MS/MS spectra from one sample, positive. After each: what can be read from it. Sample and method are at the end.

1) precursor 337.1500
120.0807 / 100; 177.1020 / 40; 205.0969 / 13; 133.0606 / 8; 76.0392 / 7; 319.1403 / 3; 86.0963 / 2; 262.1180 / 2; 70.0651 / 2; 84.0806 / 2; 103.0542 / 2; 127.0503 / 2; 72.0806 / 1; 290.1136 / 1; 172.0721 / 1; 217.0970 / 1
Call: Tentatively NCC(=O)NC(Cc1ccccc1)C(=O)NCC(=O)NCC(=O)O or a related isomer (C15H20N4O5, [M+H]+). RT 168 s.
Peak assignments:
76.0392 C2H6NO2+
120.0807 C8H10N+
133.0606 C4H9N2O3+
177.1020 C10H13N2O+ loss of C5H8N2O4
205.0969 C11H13N2O2+ loss of C4H8N2O3
Chance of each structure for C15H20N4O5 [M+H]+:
NCC(=O)NC(Cc1ccccc1)C(=O)NCC(=O)NCC(=O)O (68%)
none of these (32%)

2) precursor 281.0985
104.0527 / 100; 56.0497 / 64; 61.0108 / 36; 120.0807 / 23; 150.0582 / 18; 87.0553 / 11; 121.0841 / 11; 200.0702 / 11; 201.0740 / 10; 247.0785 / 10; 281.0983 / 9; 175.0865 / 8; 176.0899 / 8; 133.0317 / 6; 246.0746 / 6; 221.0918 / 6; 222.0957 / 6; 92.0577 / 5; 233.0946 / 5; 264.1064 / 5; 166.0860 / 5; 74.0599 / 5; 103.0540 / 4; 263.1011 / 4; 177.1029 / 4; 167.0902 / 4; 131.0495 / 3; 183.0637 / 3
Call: Likely H-met-met-oh, CSCCC(N)C(=O)NC(CCSC)C(=O)O or a close isomer (C10H20N2O3S2, [M+H]+). Class: Carboxylic acids and derivatives. RT 172 s.
Peak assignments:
56.0497 C3H6N+
61.0108 C2H5S+
74.0599 C3H8NO+
87.0553 C3H7N2O+ loss of C7H14O2S2
103.0540 C8H7+ loss of C2H14N2O3S2
104.0527 C4H10NS+ loss of C6H11NO3S
120.0807 C8H10N+ loss of C2H11NO3S2
133.0317 C5H9O2S+ loss of C5H12N2OS
150.0582 C5H12NO2S+ loss of C5H9NOS
166.0860 C9H12NO2+ loss of CH9NOS2
233.0946 C9H17N2O3S+ loss of CH4S
281.0983 C10H21N2O3S2+ precursor
Chance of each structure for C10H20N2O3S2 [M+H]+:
H-met-met-oh, CSCCC(N)C(=O)NC(CCSC)C(=O)O (77%)
none of these (23%)

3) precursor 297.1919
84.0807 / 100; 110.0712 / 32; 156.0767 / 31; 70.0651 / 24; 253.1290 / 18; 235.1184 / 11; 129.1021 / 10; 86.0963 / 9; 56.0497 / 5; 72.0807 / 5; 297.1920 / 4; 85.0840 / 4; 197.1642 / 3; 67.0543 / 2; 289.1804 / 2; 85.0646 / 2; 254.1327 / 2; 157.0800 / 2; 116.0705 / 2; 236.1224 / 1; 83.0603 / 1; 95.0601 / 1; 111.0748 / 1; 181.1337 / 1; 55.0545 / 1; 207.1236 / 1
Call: Tentative formulas, best first: C14H25N4O3+ 0.76. The first would be C14H24N4O3 as [M+H]+. Assuming C14H25N4O3+: peaks explained: 253.1290 C11H17N4O3+, 235.1184 C11H15N4O2+, 156.0767 C6H10N3O2+, 129.1021 C6H13N2O+, 110.0712 C5H8N3+, 86.0963 C5H12N+, 84.0807 C5H10N+, 72.0807 C4H10N+, 70.0651 C4H8N+, 56.0497 C3H6N+. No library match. RT 170 s.

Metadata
Source: Mus musculus
Mass spectrometer: Q Exactive
Sample: genotype: wild type; extract: 70% methanol; material: duodenum
Study: BAAT knockout mouse metabolome
